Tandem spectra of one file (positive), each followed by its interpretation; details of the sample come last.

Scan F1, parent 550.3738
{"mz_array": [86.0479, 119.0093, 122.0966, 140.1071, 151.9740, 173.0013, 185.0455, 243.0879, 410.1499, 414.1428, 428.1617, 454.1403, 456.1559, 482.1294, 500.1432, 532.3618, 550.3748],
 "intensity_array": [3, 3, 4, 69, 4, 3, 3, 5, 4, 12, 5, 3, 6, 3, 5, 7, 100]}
By mass alone: 140.1071 C8H14NO+, 122.0966 C8H12N+. Observed at 314 s.

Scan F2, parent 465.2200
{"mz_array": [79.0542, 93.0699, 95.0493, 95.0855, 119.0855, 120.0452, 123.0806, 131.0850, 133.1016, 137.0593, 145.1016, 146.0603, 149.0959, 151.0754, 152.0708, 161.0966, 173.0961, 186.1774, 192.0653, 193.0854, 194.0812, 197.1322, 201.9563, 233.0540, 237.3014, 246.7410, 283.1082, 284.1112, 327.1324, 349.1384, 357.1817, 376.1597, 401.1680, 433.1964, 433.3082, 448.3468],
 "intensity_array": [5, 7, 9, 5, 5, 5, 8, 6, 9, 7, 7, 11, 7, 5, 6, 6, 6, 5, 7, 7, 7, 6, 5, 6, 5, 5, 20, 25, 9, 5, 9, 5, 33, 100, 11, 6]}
By mass alone: 152.0708 C8H10NO2+, 149.0959 C10H13O+, 145.1016 C11H13+, 133.1016 C10H13+, 123.0806 C8H11O+, 95.0855 C7H11+, 95.0493 C6H7O+, 93.0699 C7H9+. Observed at 359 s.

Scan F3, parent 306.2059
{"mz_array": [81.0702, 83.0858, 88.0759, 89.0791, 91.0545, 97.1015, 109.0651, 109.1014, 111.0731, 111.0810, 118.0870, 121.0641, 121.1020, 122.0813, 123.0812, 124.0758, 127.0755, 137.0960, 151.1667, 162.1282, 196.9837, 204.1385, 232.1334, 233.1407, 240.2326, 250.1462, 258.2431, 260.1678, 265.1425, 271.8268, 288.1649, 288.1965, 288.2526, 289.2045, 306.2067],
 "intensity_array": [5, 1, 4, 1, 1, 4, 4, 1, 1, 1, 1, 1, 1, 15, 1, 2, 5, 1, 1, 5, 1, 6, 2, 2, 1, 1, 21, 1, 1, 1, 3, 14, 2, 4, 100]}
Best ion formula, uncertain: C18H28NO3+. Observed at 381 s.
Peak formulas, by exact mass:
81.0702: C6H9+
83.0858: C6H11+
88.0759: C4H10NO+
91.0545: C7H7+
97.1015: C7H13+
109.0651: C7H9O+
109.1014: C8H13+
111.0810: C7H11O+
118.0870: C5H12NO2+
121.0641: C8H9O+
121.1020: C9H13+
122.0813: C4H12NO3+
123.0812: C8H11O+
124.0758: C7H10NO+
127.0755: C7H11O2+
162.1282: C11H16N+
204.1385: C13H18NO+
232.1334: C14H18NO2+ loss of C4H10O
288.1965: C18H26NO2+ loss of H2O
289.2045: C18H27NO2+•
306.2067: C18H28NO3+ (precursor)

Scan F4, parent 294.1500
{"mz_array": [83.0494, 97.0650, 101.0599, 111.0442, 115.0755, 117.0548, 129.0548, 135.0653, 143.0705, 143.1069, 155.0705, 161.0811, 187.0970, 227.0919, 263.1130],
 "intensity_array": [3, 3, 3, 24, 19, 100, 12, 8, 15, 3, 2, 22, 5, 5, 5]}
By mass alone: 161.0811 C7H13O4+, 143.0705 C7H11O3+, 135.0653 C5H11O4+, 129.0548 C6H9O3+, 117.0548 C5H9O3+, 115.0755 C6H11O2+, 111.0442 C6H7O2+. Observed at 382 s.

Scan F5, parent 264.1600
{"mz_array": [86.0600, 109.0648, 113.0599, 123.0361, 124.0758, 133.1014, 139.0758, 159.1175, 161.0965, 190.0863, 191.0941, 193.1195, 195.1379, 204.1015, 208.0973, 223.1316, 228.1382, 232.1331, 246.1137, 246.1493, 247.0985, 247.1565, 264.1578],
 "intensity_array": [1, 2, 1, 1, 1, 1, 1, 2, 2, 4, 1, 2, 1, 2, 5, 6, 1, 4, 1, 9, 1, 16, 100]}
Mass differences fit H2O to 246.1493, CH4O to 232.1331, C4H8 to 208.0973. By mass alone: 159.1175 C12H15+, 139.0758 C8H11O2+, 133.1014 C10H13+, 124.0758 C7H10NO+, 113.0599 C6H9O2+, 109.0648 C7H9O+, 86.0600 C4H8NO+. Observed at 384 s.

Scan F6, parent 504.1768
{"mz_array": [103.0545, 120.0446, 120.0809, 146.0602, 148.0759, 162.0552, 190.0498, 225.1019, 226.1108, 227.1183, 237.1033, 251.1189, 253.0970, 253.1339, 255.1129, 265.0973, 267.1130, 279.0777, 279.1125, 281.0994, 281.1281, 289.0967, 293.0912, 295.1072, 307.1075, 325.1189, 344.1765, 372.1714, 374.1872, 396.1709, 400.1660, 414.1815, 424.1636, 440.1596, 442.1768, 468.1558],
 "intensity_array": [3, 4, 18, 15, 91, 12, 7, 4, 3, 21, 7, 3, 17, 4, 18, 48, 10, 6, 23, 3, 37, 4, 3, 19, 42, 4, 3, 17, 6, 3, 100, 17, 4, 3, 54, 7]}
C27H26N3O7+; most likely C27H25N3O7 as [M+H]+. No structure assigned. Observed at 393 s.
Peak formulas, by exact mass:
120.0809: C8H10N+
146.0602: C9H8NO+
148.0759: C9H10NO+
162.0552: C9H8NO2+
190.0498: C10H8NO3+
227.1183: C14H15N2O+
237.1033: C15H13N2O+
253.0970: C15H13N2O2+
255.1129: C15H15N2O2+
265.0973: C16H13N2O2+
267.1130: C16H15N2O2+
279.0777: C16H11N2O3+
279.1125: C17H15N2O2+
281.1281: C17H17N2O2+
295.1072: C17H15N2O3+
307.1075: C18H15N2O3+
372.1714: C23H22N3O2+
374.1872: C23H24N3O2+
400.1660: C24H22N3O3+
414.1815: C25H24N3O3+ loss of C2H2O4
442.1768: C26H24N3O4+ loss of CH2O3
468.1558: C27H22N3O5+ loss of 2 H2O

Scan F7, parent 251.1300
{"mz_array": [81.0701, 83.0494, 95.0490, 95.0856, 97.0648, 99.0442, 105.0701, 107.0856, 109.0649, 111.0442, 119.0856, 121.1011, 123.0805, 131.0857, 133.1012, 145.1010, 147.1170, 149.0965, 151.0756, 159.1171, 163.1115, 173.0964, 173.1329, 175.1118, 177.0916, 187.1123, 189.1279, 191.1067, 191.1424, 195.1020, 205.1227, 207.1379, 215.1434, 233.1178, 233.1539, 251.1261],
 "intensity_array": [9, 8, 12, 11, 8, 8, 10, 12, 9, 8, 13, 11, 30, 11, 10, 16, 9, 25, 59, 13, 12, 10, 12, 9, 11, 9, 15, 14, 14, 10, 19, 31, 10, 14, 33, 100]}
By mass alone: 173.1329 C13H17+, 159.1171 C12H15+, 149.0965 C10H13O+, 147.1170 C11H15+, 145.1010 C11H13+, 133.1012 C10H13+, 131.0857 C10H11+, 121.1011 C9H13+, 119.0856 C9H11+, 107.0856 C8H11+, 105.0701 C8H9+, 95.0856 C7H11+, 83.0494 C5H7O+, 81.0701 C6H9+. Observed at 415 s.

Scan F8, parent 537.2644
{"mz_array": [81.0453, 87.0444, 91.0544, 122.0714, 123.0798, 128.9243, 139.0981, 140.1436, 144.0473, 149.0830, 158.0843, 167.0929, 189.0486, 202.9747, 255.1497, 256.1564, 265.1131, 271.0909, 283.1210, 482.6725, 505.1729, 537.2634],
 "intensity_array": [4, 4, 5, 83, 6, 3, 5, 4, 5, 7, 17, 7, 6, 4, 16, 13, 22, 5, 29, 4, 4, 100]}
By mass alone: 167.0929 C7H11N4O+, 139.0981 C6H11N4+, 122.0714 C6H8N3+, 91.0544 C7H7+. Observed at 422 s.

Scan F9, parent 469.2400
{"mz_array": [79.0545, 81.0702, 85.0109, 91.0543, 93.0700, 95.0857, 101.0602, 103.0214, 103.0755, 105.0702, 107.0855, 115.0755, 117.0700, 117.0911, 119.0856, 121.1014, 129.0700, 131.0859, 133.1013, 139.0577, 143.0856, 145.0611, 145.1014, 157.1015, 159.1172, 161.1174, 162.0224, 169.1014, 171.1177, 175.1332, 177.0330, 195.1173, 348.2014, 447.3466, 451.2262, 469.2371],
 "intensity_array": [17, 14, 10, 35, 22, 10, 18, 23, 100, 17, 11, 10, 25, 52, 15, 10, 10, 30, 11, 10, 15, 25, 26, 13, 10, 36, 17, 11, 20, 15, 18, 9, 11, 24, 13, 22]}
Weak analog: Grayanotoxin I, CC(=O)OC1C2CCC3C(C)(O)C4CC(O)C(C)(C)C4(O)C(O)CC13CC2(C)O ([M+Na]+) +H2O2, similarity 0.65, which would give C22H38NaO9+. By mass alone: 169.1014 C13H13+, 161.1174 C8H17O3+, 159.1172 C12H15+, 157.1015 C12H13+, 145.1014 C11H13+, 145.0611 C5H9N2O3+, 143.0856 C11H11+, 133.1013 C10H13+, 131.0859 C10H11+, 129.0700 C10H9+, 121.1014 C9H13+, 119.0856 C9H11+, 117.0911 C6H13O2+, 117.0700 C9H9+, 115.0755 C6H11O2+, 107.0855 C8H11+, 105.0702 C8H9+, 103.0755 C5H11O2+, 101.0602 C5H9O2+, 95.0857 C7H11+, 93.0700 C7H9+, 91.0543 C7H7+, 81.0702 C6H9+, 79.0545 C6H7+. Observed at 428 s.

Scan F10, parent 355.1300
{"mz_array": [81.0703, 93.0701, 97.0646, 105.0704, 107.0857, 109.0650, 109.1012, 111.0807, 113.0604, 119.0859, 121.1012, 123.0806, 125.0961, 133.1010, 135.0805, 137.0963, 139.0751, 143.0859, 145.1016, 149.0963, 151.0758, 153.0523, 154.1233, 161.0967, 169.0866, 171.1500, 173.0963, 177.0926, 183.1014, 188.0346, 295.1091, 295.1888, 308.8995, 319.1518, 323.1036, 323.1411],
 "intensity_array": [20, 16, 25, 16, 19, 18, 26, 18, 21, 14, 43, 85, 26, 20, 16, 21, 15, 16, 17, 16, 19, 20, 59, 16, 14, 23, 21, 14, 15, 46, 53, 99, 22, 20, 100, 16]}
Mass differences fit CH4O to 323.1036, C2H4O2 to 295.1091. By mass alone: 169.0866 C9H13O3+, 154.1233 C9H16NO+, 151.0758 C9H11O2+, 149.0963 C10H13O+, 145.1016 C11H13+, 143.0859 C11H11+, 137.0963 C9H13O+, 135.0805 C9H11O+, 133.1010 C10H13+, 125.0961 C8H13O+, 123.0806 C8H11O+, 121.1012 C9H13+, 119.0859 C9H11+, 111.0807 C7H11O+, 109.1012 C8H13+, 109.0650 C7H9O+, 107.0857 C8H11+, 105.0704 C8H9+, 97.0646 C6H9O+, 93.0701 C7H9+, 81.0703 C6H9+. Observed at 452 s.

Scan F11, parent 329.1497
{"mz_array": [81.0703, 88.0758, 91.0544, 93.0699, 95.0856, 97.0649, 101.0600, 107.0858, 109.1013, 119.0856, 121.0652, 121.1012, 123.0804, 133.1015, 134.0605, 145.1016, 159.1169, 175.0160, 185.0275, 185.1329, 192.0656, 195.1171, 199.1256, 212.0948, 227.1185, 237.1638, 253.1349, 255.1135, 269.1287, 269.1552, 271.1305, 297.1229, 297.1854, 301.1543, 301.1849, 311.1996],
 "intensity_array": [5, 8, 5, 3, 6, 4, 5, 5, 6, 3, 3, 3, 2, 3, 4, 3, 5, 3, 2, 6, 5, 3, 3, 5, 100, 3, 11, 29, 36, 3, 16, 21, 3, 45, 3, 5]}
[M+H]+ of C18H20N2O4; a weak lead is C=CC1=C(C)C(=O)NC1=Cc1[nH]c(C=O)c(CCC(=O)OC)c1C or something close to it. Observed at 458 s.
Peak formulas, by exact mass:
81.0703: C6H9+
88.0758: C4H10NO+
91.0544: C7H7+
95.0856: C7H11+
97.0649: C6H9O+
101.0600: C5H9O2+
107.0858: C8H11+
109.1013: C8H13+
134.0605: C8H8NO+
159.1169: C12H15+
185.1329: C14H17+
192.0656: C10H10NO3+
227.1185: C14H15N2O+
255.1135: C15H15N2O2+ loss of C3H6O2
269.1287: C16H17N2O2+ loss of C2H4O2
297.1229: C17H17N2O3+ loss of CH4O
301.1543: C17H21N2O3+ loss of CO

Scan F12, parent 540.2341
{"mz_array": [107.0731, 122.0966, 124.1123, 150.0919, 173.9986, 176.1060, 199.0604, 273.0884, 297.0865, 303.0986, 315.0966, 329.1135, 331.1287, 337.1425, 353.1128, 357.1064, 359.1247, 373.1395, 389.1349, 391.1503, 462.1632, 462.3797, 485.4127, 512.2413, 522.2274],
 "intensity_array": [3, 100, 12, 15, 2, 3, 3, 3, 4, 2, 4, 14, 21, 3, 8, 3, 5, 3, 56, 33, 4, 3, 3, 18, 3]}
By mass alone: 150.0919 C9H12NO+, 124.1123 C8H14N+, 122.0966 C8H12N+. Observed at 460 s.

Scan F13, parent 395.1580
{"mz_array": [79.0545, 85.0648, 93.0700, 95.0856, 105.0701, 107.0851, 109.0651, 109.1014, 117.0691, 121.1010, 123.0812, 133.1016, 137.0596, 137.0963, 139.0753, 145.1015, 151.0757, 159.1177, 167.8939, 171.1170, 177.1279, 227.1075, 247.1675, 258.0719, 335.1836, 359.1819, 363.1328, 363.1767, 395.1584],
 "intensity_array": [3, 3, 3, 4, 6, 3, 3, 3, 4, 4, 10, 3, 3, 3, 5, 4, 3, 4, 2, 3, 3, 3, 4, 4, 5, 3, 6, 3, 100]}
Best ion formula, uncertain: C20H24N2NaO5+. This ion alone may not settle the call. Observed at 491 s.
Peak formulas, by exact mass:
79.0545: C6H7+
85.0648: C5H9O+
93.0700: C7H9+
95.0856: C7H11+
105.0701: C8H9+
107.0851: C8H11+
109.0651: C7H9O+
109.1014: C8H13+
117.0691: C9H9+
121.1010: C9H13+
123.0812: C8H11O+
133.1016: C10H13+
137.0596: C8H9O2+
137.0963: C9H13O+
139.0753: C8H11O2+
145.1015: C11H13+
151.0757: C9H11O2+
159.1177: C12H15+
171.1170: C13H15+
177.1279: C12H17O+
227.1075: C15H15O2+
363.1328: C19H20N2NaO4+ loss of CH4O
395.1584: C20H24N2NaO5+ (precursor)

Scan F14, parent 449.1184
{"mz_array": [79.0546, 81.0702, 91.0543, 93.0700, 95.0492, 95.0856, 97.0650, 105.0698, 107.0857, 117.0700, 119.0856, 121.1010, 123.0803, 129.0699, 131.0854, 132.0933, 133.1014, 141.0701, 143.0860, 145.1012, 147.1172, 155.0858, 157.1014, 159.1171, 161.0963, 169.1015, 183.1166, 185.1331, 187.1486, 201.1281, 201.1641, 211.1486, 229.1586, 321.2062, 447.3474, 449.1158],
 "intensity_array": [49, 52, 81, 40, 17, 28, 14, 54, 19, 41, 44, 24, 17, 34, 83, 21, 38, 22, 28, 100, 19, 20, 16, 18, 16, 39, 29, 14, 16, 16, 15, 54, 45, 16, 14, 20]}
Candidate ion formulas, none certain: C20H21N2O10+ (100% of fragment height); C16H27NaO11P+ (100% of fragment height). By mass alone: 169.1015 C13H13+, 159.1171 C12H15+, 157.1014 C12H13+, 155.0858 C12H11+, 147.1172 C11H15+, 145.1012 C11H13+, 143.0860 C11H11+, 141.0701 C11H9+, 133.1014 C10H13+, 131.0854 C10H11+, 129.0699 C10H9+, 123.0803 C8H11O+, 121.1010 C9H13+, 119.0856 C9H11+, 117.0700 C9H9+, 107.0857 C8H11+, 105.0698 C8H9+, 97.0650 C6H9O+, 95.0856 C7H11+, 95.0492 C6H7O+, 93.0700 C7H9+, 91.0543 C7H7+, 81.0702 C6H9+, 79.0546 C6H7+. Observed at 495 s.

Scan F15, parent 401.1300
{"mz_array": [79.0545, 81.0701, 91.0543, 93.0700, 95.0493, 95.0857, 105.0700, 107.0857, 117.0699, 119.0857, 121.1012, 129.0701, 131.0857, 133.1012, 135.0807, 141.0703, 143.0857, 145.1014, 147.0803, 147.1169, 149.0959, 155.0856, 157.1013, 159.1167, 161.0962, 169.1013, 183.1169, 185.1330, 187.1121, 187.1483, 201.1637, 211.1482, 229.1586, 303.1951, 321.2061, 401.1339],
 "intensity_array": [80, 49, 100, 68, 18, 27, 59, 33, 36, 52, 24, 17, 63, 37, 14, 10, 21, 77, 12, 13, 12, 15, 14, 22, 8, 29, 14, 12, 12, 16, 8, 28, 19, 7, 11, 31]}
Candidate ion formulas, none certain: C15H21N4O9+ (92% of fragment height); C14H25O13+ (92% of fragment height); C26H22ClO2+ (100% of fragment height). By mass alone: 169.1013 C13H13+, 159.1167 C12H15+, 157.1013 C12H13+, 155.0856 C12H11+, 149.0959 C10H13O+, 147.1169 C11H15+, 145.1014 C11H13+, 143.0857 C11H11+, 141.0703 C11H9+, 135.0807 C9H11O+, 133.1012 C10H13+, 131.0857 C10H11+, 129.0701 C10H9+, 121.1012 C9H13+, 119.0857 C9H11+, 117.0699 C9H9+, 107.0857 C8H11+, 105.0700 C8H9+, 95.0857 C7H11+, 95.0493 C6H7O+, 93.0700 C7H9+, 91.0543 C7H7+, 81.0701 C6H9+, 79.0545 C6H7+. Observed at 500 s.

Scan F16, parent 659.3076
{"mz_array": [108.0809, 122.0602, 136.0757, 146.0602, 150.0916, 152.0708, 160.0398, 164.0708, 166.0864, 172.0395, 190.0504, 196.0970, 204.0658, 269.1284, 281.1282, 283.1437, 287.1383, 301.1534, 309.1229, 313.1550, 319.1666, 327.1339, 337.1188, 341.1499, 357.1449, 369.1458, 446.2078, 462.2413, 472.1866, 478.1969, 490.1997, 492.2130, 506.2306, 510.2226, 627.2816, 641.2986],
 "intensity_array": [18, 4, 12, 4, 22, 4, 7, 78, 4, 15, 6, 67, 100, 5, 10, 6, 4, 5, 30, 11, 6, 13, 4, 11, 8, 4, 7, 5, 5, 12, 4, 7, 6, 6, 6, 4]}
Candidate ion formulas, none certain: C36H43N4O8+ (100% of fragment height). By mass alone: 150.0916 C9H12NO+, 136.0757 C8H10NO+, 108.0809 C7H10N+. Observed at 512 s.

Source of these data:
Sample origin: Pseudo-nitzschia hasleana
Acquired on: Q-Exactive
Material: culture dissolved organic matter
Extract: filtered (DOM)
Data set: Pseudonitzschia Metabolomes
Accession: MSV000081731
